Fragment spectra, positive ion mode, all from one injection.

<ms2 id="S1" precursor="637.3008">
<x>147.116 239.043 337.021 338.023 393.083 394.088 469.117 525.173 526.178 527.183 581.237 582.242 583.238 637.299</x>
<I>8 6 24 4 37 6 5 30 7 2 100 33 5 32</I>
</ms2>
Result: Ion formula probably C33H51O8P2+. Confidence 0.58. tR 495 s.
Fragment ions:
  637.299 C33H51O8P2+ (precursor)
  581.237 C29H43O8P2+ (loss of C4H8)
  525.173 C25H35O8P2+ (loss of C8H16)
  469.117 C21H27O8P2+ (loss of C12H24)
  393.083 C15H23O8P2+
  239.043 C4H17O7P2+
  147.116 C11H15+

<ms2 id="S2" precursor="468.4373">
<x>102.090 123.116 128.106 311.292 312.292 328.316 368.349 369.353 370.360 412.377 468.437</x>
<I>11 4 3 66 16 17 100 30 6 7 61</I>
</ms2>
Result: Tentatively CCCCCCCCCCCCCCCCCC(=O)OCCN1C(C)(C)CC(O)CC1(C)C or a related isomer (C29H57NO3, [M+H]+). Class: Fatty Acyls. Confidence 0.63. tR 478 s.
Ranked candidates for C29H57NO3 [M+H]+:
  CCCCCCCCCCCCCCCCCC(=O)OCCN1C(C)(C)CC(O)CC1(C)C, p=0.63
  other, p=0.37
Fragment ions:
  468.437 C29H58NO3+ (precursor)
  412.377 C25H50NO3+ (loss of C4H8)
  368.349 C23H46NO2+ (loss of C6H12O)
  328.316 C20H42NO2+ (loss of C9H16O)
  311.292 C20H39O2+ (loss of C9H19NO)
  123.116 C9H15+
  102.090 C5H12NO+

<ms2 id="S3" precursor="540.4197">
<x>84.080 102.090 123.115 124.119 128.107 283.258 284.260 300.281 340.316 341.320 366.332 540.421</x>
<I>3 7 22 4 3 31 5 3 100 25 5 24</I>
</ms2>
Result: C31H58NO6+; most likely C31H57NO6 as [M+H]+. No structure assigned. Class: Fatty Acyls. Confidence 0.81. tR 444 s.
Ranked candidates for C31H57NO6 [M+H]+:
  CCCCCCCCCCCCCCCC(=O)OCCN1C(C)(C)CC(OC(=O)CCC(=O)O)CC1(C)C (in silico), p=0.23
  other, p=0.77
Fragment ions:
  540.421 C31H58NO6+ (precursor)
  366.332 C23H44NO2+ (loss of C8H14O4)
  340.316 C21H42NO2+
  123.115 C9H15+
  102.090 C5H12NO+

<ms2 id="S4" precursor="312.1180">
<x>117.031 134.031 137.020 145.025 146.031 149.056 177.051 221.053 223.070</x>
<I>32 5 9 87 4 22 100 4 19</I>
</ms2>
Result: Ranked ion formulas (unconfirmed): C13H18N3O6+ 0.58. The first would be C13H17N3O6 as [M+H]+. If C13H18N3O6+: assigned ions: 223.070 C10H11N2O4+, 221.053 C10H9N2O4+, 177.051 C5H9N2O5+, 149.056 C4H9N2O4+, 145.025 C4H5N2O4+, 137.020 C2H5N2O5+. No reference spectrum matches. tR 255 s.

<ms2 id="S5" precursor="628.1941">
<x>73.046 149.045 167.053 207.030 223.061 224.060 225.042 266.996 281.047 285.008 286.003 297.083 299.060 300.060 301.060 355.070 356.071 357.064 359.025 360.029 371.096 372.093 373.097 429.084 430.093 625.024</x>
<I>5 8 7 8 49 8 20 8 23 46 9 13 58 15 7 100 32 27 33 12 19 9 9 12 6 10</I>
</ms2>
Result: Reads as siloxane background ion. Confidence 0.95. tR 539 s.

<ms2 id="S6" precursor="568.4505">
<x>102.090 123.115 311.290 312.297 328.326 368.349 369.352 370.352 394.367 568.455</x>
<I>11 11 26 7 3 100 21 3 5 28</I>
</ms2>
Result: C33H62NO6+; most likely C33H61NO6 as [M+H]+. No structure assigned. Confidence 0.85. tR 481 s.
Ranked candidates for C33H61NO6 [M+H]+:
  CCCCCCCCCCCCCCCCCC(=O)OCCN1C(C)(C)CC(OC(=O)CCC(=O)O)CC1(C)C (in silico), p=0.21
  other, p=0.79
Fragment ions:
  568.455 C33H62NO6+ (precursor)
  394.367 C25H48NO2+ (loss of C8H14O4)
  368.349 C23H46NO2+
  311.290 C20H39O2+
  123.115 C9H15+
  102.090 C5H12NO+

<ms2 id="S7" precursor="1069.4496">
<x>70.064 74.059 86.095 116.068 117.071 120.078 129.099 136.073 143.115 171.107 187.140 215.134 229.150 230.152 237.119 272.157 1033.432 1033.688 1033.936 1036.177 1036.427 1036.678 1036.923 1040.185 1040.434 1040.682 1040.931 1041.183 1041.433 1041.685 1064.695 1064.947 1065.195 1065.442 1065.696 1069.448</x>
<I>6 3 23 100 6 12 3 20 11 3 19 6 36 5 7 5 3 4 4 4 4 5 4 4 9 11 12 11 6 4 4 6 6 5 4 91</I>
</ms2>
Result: By mass alone: 86.095 C5H12N+, 70.064 C4H8N+. Possible markers: 86.095 (leucine or isoleucine immonium). Formula: undetermined. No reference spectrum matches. tR 283 s.

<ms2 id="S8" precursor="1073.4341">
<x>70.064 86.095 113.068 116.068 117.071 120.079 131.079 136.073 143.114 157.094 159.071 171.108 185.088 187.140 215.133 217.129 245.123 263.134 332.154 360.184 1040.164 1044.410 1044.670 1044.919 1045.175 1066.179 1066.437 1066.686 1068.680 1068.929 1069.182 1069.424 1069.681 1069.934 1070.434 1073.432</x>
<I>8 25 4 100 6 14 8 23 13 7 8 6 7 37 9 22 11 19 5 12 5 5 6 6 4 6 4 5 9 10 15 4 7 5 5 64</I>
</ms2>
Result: By mass alone: 131.079 C5H11N2O2+, 86.095 C5H12N+, 70.064 C4H8N+. Possible markers: 86.095 (leucine or isoleucine immonium). Formula: undetermined. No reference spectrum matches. tR 270 s.

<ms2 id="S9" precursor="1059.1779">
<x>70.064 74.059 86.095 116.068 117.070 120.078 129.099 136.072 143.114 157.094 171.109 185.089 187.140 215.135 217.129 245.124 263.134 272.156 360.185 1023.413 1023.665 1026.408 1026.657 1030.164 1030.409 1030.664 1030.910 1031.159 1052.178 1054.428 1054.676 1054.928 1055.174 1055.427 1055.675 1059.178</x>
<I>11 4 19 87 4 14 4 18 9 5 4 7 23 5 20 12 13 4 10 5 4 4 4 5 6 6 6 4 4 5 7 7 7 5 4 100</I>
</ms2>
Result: By mass alone: 86.095 C5H12N+, 70.064 C4H8N+. Possible markers: 86.095 (leucine or isoleucine immonium). Formula: undetermined. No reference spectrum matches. tR 276 s.

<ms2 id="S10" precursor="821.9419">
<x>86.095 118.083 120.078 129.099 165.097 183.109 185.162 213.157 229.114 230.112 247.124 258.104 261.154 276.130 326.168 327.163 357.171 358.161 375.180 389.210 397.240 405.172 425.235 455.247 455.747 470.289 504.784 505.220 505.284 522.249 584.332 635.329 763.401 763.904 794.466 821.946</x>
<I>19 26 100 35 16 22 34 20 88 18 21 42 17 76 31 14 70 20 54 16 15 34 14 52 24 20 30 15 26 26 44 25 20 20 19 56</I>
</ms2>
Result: By mass alone: 86.095 C5H12N+. Possible markers: 86.095 (leucine or isoleucine immonium). Formula: undetermined. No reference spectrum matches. tR 270 s.

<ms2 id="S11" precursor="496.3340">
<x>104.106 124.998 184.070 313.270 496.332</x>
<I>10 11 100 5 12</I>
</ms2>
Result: Ion formula probably C24H51NO7P+. Another ion of the same compound would help confirm this. tR 392 s.

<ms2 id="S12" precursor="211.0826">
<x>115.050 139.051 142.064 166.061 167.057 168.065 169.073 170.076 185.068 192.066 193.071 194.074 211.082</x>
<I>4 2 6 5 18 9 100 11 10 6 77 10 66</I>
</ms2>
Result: Losses from the precursor: H2O to 193.071, C2H2O to 169.073. Ranked ion formulas (unconfirmed): C8H11N4O3+ 0.55. The first would be C8H10N4O3 as [M+H]+. If C8H11N4O3+: fragments: 193.071 C8H9N4O2+, 166.061 C7H8N3O2+. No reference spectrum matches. tR 288 s.

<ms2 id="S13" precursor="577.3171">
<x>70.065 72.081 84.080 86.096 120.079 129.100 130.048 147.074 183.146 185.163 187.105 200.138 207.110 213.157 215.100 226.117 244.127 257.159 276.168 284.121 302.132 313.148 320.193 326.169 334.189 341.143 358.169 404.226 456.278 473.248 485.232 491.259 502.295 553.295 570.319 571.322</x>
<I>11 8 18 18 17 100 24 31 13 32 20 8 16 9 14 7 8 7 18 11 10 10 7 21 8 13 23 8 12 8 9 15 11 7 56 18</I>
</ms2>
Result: By mass alone: 147.074 C5H11N2O3+, 86.096 C5H12N+, 84.080 C5H10N+, 72.081 C4H10N+, 70.065 C4H8N+. Possible markers: 86.096 (leucine or isoleucine immonium), 84.080 (lysine or pipecolate immonium). Formula: undetermined. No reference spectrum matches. tR 204 s.

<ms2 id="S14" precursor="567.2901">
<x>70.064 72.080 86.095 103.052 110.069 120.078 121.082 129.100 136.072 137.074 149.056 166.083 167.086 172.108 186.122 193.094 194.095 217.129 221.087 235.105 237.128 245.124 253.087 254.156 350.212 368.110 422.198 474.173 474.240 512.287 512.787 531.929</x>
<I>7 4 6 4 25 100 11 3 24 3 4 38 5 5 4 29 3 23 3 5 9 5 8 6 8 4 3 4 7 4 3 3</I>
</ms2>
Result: By mass alone: 86.095 C5H12N+, 70.064 C4H8N+. Formula: undetermined. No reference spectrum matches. tR 255 s.

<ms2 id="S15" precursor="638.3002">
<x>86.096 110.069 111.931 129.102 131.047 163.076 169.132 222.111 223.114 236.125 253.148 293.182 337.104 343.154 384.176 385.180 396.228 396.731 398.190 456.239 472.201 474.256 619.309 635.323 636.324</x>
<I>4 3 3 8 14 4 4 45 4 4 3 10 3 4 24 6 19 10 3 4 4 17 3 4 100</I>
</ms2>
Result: Ion formula probably C34H44N3O9+. Class: Phenols. A better scan would help confirm this. Confidence 0.79. tR 218 s.
Fragment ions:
  293.182 C16H25N2O3+
  222.111 C12H16NO3+
  169.132 C9H17N2O+
  129.102 C6H13N2O+

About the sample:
Sample origin: Solanum tuberosum
Acquired on: maXis
Preparation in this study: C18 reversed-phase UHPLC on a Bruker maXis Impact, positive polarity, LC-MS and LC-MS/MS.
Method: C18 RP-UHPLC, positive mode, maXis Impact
Dataset: Food potato 2018
Repository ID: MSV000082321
